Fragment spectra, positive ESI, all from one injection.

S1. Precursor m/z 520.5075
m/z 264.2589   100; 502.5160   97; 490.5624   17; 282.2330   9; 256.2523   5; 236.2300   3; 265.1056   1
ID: The ion is C34H66NO2+. This scan alone may not settle the call. Much of the strong signal is not assigned to this ion. Observed at 21.2 min.

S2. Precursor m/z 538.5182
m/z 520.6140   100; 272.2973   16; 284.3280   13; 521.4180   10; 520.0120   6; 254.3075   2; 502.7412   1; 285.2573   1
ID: The ion is C34H68NO3+. This scan alone may not settle the call. Observed at 21.3 min.

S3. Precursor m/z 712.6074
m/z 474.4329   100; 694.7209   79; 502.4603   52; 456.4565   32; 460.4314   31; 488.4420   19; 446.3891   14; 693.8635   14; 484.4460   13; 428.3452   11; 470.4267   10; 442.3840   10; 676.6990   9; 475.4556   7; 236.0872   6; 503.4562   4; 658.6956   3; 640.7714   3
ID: The ion is C42H82NO7+. This scan alone may not settle the call. Observed at 21.3 min.

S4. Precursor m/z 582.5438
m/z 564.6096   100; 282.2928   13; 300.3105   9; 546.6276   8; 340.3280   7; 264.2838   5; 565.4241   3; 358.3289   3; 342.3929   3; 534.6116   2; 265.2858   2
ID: The ion is C36H72NO4+. This scan alone may not settle the call. Much of the strong signal is not assigned to this ion. Observed at 21.4 min.

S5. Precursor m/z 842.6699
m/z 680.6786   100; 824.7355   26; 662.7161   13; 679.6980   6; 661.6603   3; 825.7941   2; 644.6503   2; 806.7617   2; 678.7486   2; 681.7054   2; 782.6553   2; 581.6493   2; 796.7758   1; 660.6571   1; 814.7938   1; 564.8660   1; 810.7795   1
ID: Tentative composition C48H92NO10+. This scan alone may not settle the call. Observed at 21.4 min.

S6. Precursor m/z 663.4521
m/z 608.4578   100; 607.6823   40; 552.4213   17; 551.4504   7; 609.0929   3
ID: The ion is C42H64O4P+. This scan alone may not settle the call. Much of the strong signal is not assigned to this ion. Observed at 21.4 min.

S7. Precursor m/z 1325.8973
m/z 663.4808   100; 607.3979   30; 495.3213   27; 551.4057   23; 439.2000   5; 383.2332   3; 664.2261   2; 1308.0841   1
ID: The ion is C84H127O8P2+. Another ion of the same compound would help confirm this. Much of the strong signal is not assigned to this ion. Observed at 21.5 min.

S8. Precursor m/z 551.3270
m/z 495.2649   100 C30H40O4P+; 439.2021   77 C26H32O4P+; 383.1397   23 C22H24O4P+; 551.3302   3 C34H48O4P+ precursor; 327.0771   3
ID: Likely formula C34H47O4P ([M+H]+, ion C34H48O4P+). Observed at 21.5 min.
Candidates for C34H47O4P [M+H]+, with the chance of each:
  bis(2,4-ditert-butylphenyl) phenyl phosphate, CC(C)(C)c1ccc(OP(=O)(Oc2ccccc2)Oc2ccc(C(C)(C)C)cc2C(C)(C)C)c(C(C)(C)C)c1 (28%)
  CC(C)(C)c1ccc(OP(=O)(Oc2ccc(C(C)(C)C)cc2)Oc2ccc(C(C)(C)C)cc2C(C)(C)C)cc1 (in silico) (3%)
  none of these (69%)

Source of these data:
Source given for the study: soil microbial community
Acquired on: LTQ Orbitrap Velos Pro
Time: 10 min after wet-up
Method: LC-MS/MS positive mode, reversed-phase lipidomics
Material: arid grassland soil
Treatment: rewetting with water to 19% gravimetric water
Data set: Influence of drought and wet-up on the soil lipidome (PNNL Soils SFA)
Tags: soil lipidomics, drought, wet-up
